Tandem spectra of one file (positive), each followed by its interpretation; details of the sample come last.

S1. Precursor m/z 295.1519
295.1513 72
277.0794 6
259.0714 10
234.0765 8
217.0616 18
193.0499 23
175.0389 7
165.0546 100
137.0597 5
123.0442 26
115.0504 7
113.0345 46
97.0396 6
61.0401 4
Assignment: Tentative composition C14H24NaO5+. Another ion of the same compound would help confirm this. Some main peaks are unassigned, so the spectrum may be mixed. RT 146 s.

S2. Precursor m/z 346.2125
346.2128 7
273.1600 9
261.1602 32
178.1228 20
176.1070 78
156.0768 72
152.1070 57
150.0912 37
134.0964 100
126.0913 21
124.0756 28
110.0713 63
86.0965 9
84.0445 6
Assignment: Composition C19H28N3O3+; not identified further. This scan alone may not settle the call. (p = 0.94). RT 147 s.
Assigned peaks: 84.0445: C4H6NO+ | 86.0965: C5H12N+ | 110.0713: C5H8N3+ | 124.0756: C7H10NO+ | 126.0913: C7H12NO+ | 134.0964: C9H12N+ | 150.0912: C9H12NO+ | 152.1070: C9H14NO+ | 156.0768: C6H10N3O2+ | 176.1070: C11H14NO+ | 178.1228: C11H16NO+ | 261.1602: C15H21N2O2+ (loss of C4H7NO) | 273.1600: C16H21N2O2+ (loss of C3H7NO) | 346.2128: C19H28N3O3+ precursor

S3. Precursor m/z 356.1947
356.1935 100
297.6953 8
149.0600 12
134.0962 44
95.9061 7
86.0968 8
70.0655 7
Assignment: Likely formula C18H27N3O3 ([M+Na]+, ion C18H27N3NaO3+). Another ion of the same compound would help confirm this. (p = 0.76). RT 151 s.
Assigned peaks: 70.0655: C4H8N+ | 86.0968: C5H12N+ | 134.0962: C9H12N+ | 149.0600: C9H9O2+ | 356.1935: C18H27N3NaO3+ precursor

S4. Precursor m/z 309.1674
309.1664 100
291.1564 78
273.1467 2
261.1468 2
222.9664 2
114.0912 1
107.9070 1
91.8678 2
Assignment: Tentative composition C15H26NaO5+. (p = 0.86). RT 151 s.
Assigned peaks: 291.1564: C15H24NaO4+ (loss of H2O) | 309.1664: C15H26NaO5+ precursor

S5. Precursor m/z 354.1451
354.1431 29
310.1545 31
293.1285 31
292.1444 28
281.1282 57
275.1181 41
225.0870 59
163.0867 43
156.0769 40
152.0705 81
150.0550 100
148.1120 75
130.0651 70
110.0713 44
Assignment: [M+H]+ of C19H19N3O4; best candidate, uncertain: Cc1ncc(CO)c(C2NC(C(=O)O)Cc3c2[nH]c2ccccc32)c1O. (p = 0.54). RT 154 s.
Chance of each structure for C19H19N3O4 [M+H]+: Cc1ncc(CO)c(C2NC(C(=O)O)Cc3c2[nH]c2ccccc32)c1O: 54% | none of these: 46%
Assigned peaks: 110.0713: C5H8N3+ | 130.0651: C9H8N+ | 148.1120: C10H14N+ | 150.0550: C8H8NO2+ | 152.0705: C8H10NO2+ | 156.0769: C6H10N3O2+ | 163.0867: C9H11N2O+ | 225.0870: C10H13N2O4+ | 275.1181: C18H15N2O+ (loss of CH5NO3) | 281.1282: C17H17N2O2+ (loss of C2H3NO2) | 292.1444: C18H18N3O+ (loss of CH2O3) | 293.1285: C18H17N2O2+ (loss of CH3NO2) | 310.1545: C18H20N3O2+ (loss of CO2) | 354.1431: C19H20N3O4+ precursor

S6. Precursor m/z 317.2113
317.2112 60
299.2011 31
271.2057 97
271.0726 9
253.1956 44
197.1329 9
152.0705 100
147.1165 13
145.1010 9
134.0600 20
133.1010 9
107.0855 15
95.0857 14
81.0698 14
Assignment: Composition C20H29O3+; not identified further. This scan alone may not settle the call. (p = 0.97). RT 159 s.
Assigned peaks: 81.0698: C6H9+ | 95.0857: C7H11+ | 107.0855: C8H11+ | 145.1010: C11H13+ | 147.1165: C11H15+ | 197.1329: C15H17+ | 253.1956: C19H25+ (loss of CH2O2 + H2O) | 271.2057: C19H27O+ (loss of CH2O2) | 299.2011: C20H27O2+ (loss of H2O) | 317.2112: C20H29O3+ precursor

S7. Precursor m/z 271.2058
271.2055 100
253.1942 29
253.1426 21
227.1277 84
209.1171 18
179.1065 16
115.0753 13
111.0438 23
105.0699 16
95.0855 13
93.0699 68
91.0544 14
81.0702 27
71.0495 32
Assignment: Composition C19H27O+; not identified further. This scan alone may not settle the call. (p = 0.98). RT 159 s.
Chance of each structure: Dehydroepiandrosterone, CC12CCC3C(CC=C4CC(O)CCC43C)C1CCC2=O as [M+H-H2O]+: 30% | CC12CCCC=C1CCC1C2=CCC2(C)C(=O)CCC12 as [M+H]+: 6% | CC12CCC3C(C(O)C=C4CCCCC43C)C1CCC2=O as [M+H-H2O]+: 5% | CC12CCC3C(CC=C4CCCC(O)C43C)C1CCC2=O as [M+H-H2O]+: 3% | CC12CCC3C(CC=C4CCC(O)CC43C)C1CCC2=O as [M+H-H2O]+: 3% | none of these: 53%
Assigned peaks: 71.0495: C4H7O+ | 81.0702: C6H9+ | 91.0544: C7H7+ | 93.0699: C7H9+ | 95.0855: C7H11+ | 105.0699: C8H9+ | 253.1942: C19H25+ (loss of H2O) | 271.2055: C19H27O+ precursor

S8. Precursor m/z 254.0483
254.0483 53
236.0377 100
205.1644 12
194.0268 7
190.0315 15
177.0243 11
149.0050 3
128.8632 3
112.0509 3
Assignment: Likely formula C11H11NO4S ([M+H]+, ion C11H12NO4S+). (p = 0.74). RT 160 s.
Assigned peaks: 177.0243: C9H7NOS+• | 190.0315: C10H8NOS+ (loss of CH2O2 + H2O) | 194.0268: C9H8NO2S+ (loss of C2H4O2) | 236.0377: C11H10NO3S+ (loss of H2O) | 254.0483: C11H12NO4S+ precursor

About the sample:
Source given for the study: environmental samples
Instrument: Q Exactive
Study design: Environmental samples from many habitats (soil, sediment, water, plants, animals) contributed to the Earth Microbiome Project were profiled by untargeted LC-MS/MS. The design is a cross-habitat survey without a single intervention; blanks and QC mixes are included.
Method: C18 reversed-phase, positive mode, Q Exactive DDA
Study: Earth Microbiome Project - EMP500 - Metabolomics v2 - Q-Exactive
